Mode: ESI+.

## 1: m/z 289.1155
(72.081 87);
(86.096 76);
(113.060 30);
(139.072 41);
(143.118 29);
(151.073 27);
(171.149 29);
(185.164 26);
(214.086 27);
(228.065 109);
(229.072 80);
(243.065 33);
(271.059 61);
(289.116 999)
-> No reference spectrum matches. No confident formula. Small ions: 143.118 C7H15N2O+, 113.060 C6H9O2+, 86.096 C5H12N+, 72.081 C4H10N+. tR 30 s.

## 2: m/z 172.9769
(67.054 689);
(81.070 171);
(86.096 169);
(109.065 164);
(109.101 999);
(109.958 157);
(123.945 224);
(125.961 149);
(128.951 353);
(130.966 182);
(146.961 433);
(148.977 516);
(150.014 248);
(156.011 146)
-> Likely iron adduct ion: FeC4H7NO3+. tR 28 s.

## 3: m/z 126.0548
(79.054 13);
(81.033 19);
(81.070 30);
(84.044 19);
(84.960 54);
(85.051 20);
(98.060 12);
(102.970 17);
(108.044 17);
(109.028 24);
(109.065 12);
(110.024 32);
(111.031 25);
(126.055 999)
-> Ion formula C6H8NO2+; adduct and structure open. tR 29 s.
Fragment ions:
126.055 C6H8NO2+ precursor
111.031 C5H5NO2+•
110.024 C5H4NO2+
109.028 C6H5O2+
108.044 C6H6NO+
98.060 C5H8NO+
84.044 C4H6NO+
81.033 C5H5O+

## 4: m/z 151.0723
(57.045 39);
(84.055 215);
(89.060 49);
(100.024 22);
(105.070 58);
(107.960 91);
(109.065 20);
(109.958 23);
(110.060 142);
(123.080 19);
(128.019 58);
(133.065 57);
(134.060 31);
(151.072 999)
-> Best ion formula, uncertain: C7H12NaO2+. Another ion of the same compound would help confirm this. tR 22 s.

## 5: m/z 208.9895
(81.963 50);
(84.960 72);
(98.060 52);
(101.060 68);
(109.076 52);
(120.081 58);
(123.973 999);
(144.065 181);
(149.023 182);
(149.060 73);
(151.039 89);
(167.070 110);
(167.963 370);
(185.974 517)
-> Likely calcium adduct ion: CaC3H9N2O4S+. tR 23 s.

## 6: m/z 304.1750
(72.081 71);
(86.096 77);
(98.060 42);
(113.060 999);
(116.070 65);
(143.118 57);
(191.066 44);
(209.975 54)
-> Tentatively C=C(C)C(=O)OCCOCCOCCOC(=O)C(=C)C (C14H22O6, [M+NH4]+). tR 22 s.
Fragment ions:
113.060 C6H9O2+
Possible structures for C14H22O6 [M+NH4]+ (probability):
C=C(C)C(=O)OCCOCCOCCOC(=O)C(=C)C (51%)
other (49%)

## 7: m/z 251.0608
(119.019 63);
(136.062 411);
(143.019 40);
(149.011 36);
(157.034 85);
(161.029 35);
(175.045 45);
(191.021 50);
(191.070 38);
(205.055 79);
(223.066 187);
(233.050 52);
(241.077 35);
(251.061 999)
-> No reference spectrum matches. No confident formula. Precursor loses H2O to 233.050, CO to 223.066, CH2O2 to 205.055, C5H8O4 to 119.019. tR 19 s.

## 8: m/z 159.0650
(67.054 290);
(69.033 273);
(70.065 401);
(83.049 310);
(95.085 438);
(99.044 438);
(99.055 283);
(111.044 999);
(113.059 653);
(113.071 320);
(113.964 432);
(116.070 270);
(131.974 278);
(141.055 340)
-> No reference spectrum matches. No confident formula. Precursor loses H2O to 141.055, CH2O2 to 113.059, C2H4O2 to 99.044. Small ions: 141.055 C7H9O3+, 113.071 C5H9N2O+, 113.059 C6H9O2+, 111.044 C6H7O2+, 99.055 C4H7N2O+, 99.044 C5H7O2+, 83.049 C5H7O+, 69.033 C4H5O+, 67.054 C5H7+. tR 23 s.

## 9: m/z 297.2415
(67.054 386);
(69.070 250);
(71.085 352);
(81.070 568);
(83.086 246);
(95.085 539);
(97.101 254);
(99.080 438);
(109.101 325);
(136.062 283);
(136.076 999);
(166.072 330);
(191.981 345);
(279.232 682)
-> Ion formula C18H33O3+; adduct and structure open. tR 22 s.
Fragment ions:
279.232 C18H31O2+
109.101 C8H13+
99.080 C6H11O+
97.101 C7H13+
95.085 C7H11+
83.086 C6H11+
81.070 C6H9+
71.085 C5H11+
69.070 C5H9+
67.054 C5H7+

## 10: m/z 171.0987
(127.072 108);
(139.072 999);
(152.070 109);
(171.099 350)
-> Likely 2-N-(methoxymethyl)-1,3,5-triazine-2,4,6-triamine, COCNc1nc(N)nc(N)n1 (C5H10N6O, [M+H]+). Class: Triazines. tR 20 s.
Possible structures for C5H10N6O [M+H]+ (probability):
2-N-(methoxymethyl)-1,3,5-triazine-2,4,6-triamine, COCNc1nc(N)nc(N)n1 (73%)
other (27%)

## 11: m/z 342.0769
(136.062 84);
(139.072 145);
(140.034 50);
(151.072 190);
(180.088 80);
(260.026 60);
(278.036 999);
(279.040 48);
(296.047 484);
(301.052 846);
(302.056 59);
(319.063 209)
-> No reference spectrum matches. No confident formula. Small ions: 140.034 C6H6NO3+, 136.062 C5H6N5+. tR 23 s.

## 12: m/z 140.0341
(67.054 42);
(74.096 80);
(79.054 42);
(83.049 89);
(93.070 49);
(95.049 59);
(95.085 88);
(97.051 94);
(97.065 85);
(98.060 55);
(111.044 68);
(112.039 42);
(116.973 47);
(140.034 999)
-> Best ion formula, uncertain: C6H6NO3+. A better scan would help confirm this. tR 28 s.

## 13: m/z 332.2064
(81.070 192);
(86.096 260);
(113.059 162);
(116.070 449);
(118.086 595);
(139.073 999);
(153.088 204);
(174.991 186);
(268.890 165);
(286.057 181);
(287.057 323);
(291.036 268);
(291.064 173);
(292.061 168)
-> Best ion formula, uncertain: C16H30NO6+. A better scan would help confirm this. tR 21 s.

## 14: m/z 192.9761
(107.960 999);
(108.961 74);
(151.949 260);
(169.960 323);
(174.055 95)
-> Likely inorganic or metal-containing ion. A better scan would help confirm this. tR 28 s.

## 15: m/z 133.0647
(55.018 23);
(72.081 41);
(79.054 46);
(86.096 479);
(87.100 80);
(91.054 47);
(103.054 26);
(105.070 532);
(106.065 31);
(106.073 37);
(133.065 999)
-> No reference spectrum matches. No confident formula. Precursor loses CO to 105.070. Small ions: 105.070 C8H9+, 91.054 C7H7+, 86.096 C5H12N+, 79.054 C6H7+, 72.081 C4H10N+. tR 29 s.

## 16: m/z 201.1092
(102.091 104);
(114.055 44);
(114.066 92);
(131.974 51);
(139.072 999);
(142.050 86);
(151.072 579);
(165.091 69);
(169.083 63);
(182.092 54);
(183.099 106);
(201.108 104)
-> Likely formula C6H12N6O2 ([M+H]+, ion C6H13N6O2+). A better scan would help confirm this. tR 24 s.
Fragment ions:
201.108 C6H13N6O2+ precursor
183.099 C6H11N6O+
114.066 C4H8N3O+
Possible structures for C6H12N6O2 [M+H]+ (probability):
COCNc1nc(N)nc(NCO)n1 (17%)
other (83%)

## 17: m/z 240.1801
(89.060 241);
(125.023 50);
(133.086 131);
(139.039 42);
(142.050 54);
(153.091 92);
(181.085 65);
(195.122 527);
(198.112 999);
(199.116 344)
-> Best ion formula, uncertain: C10H26NO5+. A better scan would help confirm this. Much of the strong signal is not assigned to this ion. tR 28 s.

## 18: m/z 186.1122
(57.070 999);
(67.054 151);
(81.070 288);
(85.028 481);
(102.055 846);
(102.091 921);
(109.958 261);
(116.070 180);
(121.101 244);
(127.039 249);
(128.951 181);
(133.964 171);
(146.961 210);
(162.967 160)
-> Likely formula C9H15NO3 ([M+H]+, ion C9H16NO3+). tR 22 s.
Fragment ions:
127.039 C6H7O3+
116.070 C5H10NO2+
102.091 C5H12NO+
102.055 C4H8NO2+
85.028 C4H5O2+
81.070 C6H9+
67.054 C5H7+
57.070 C4H9+
Possible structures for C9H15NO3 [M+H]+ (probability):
CC(=O)CC(=O)NC(=O)CC(C)C (in silico) (7%)
2-methyl-N-(3-oxobutanoyl)butanamide, CCC(C)C(=O)NC(=O)CC(C)=O (6%)
N-(3-oxobutanoyl)pentanamide, CCCCC(=O)NC(=O)CC(C)=O (4%)
other (83%)

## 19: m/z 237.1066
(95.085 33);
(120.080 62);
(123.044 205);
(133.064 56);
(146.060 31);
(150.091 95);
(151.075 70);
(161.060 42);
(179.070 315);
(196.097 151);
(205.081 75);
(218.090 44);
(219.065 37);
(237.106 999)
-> Ion formula C7H14N6NaO2+; adduct and structure open. Another ion of the same compound would help confirm this. tR 27 s.

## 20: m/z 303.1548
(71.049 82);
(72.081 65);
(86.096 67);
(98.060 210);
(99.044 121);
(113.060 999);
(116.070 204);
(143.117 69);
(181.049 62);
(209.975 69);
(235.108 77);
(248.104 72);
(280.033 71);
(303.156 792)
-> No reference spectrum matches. Tentative formulas, best first: C13H23N2O6+ 0.78. If right, neutral C13H22N2O6, [M+H]+. Assuming C13H23N2O6+: main product ions: 235.108 C12H15N2O3+, 143.117 C7H15N2O+, 116.070 C5H10NO2+, 113.060 C6H9O2+, 99.044 C5H7O2+, 98.060 C5H8NO+, 86.096 C5H12N+, 72.081 C4H10N+, 71.049 C4H7O+. tR 21 s.

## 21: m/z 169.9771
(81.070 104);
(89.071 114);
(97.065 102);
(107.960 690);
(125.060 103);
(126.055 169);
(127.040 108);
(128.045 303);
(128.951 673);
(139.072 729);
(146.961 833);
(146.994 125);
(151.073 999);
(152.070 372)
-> Likely iron adduct ion: FeC4H6N2O2+. A better scan would help confirm this. tR 25 s.

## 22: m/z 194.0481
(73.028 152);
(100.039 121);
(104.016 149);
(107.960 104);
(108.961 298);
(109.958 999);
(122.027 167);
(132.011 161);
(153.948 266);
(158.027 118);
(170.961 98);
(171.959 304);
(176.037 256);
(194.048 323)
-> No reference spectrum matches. No confident formula. Precursor loses H2O to 176.037, 2 H2O to 158.027. Small ions: 100.039 C4H6NO2+, 73.028 C3H5O2+. tR 24 s.

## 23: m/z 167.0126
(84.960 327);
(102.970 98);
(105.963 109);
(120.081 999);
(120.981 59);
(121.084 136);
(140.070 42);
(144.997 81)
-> Likely calcium adduct ion: CaC5H7N2O2+. A better scan would help confirm this. tR 26 s.

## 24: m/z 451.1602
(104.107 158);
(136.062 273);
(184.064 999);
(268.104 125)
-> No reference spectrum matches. No confident formula. Small ions: 136.062 C5H6N5+, 104.107 C5H14NO+. tR 19 s.

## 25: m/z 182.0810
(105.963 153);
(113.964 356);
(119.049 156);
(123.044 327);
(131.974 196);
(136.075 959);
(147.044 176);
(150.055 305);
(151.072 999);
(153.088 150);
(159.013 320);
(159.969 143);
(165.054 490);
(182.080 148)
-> Ion formula C9H12NO3+; adduct and structure open. tR 22 s.
Fragment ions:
182.080 C9H12NO3+ precursor
165.054 C9H9O3+
150.055 C8H8NO2+
147.044 C9H7O2+
136.075 C8H10NO+
123.044 C7H7O2+
119.049 C8H7O+

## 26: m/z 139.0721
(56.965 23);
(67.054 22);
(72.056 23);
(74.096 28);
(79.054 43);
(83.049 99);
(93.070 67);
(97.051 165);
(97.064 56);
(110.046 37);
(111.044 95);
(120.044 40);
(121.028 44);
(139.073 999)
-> Ion formula C4H7N6+; adduct and structure open. A better scan would help confirm this. tR 29 s.

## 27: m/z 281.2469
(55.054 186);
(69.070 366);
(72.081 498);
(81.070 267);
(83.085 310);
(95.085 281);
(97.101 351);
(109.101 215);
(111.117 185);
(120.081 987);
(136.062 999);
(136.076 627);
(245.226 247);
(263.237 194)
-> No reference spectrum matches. No confident formula. Precursor loses H2O to 263.237, 2 H2O to 245.226. Small ions: 111.117 C8H15+, 109.101 C8H13+, 97.101 C7H13+, 95.085 C7H11+, 83.085 C6H11+, 81.070 C6H9+, 72.081 C4H10N+, 69.070 C5H9+, 55.054 C4H7+. tR 30 s.

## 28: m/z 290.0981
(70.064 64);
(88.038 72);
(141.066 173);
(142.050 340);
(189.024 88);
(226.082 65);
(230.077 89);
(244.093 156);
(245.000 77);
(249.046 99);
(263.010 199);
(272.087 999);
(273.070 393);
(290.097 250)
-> Best ion formula, uncertain: C10H16N3O7+. A better scan would help confirm this. tR 18 s.
Fragment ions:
290.097 C10H16N3O7+ precursor
273.070 C10H13N2O7+
272.087 C10H14N3O6+
244.093 C9H14N3O5+
230.077 C8H12N3O5+
226.082 C9H12N3O4+
142.050 C6H8NO3+
141.066 C6H9N2O2+
88.038 C3H6NO2+
70.064 C4H8N+

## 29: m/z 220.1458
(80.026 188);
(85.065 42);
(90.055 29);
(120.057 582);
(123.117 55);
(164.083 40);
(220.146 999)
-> Likely formula C11H22ClNO ([M+H]+, ion C11H23ClNO+). Class: Piperidines. tR 28 s.
Fragment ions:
220.146 C11H23ClNO+ precursor
164.083 C7H15ClNO+
123.117 C9H15+
120.057 C5H11ClN+
85.065 C5H9O+
80.026 C2H7ClN+
Possible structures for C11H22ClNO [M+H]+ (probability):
CC1(C)CC(O)CC(C)(C)N1CCCl (in silico) (18%)
other (82%)

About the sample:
Sample origin: Alternaria
Instrument: Q Exactive
Sample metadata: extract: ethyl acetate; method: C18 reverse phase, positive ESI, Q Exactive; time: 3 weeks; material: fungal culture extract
Title: Chemical and Genetic Fungal Diversity
Keywords: LCMS, ALTERNARIA
MassIVE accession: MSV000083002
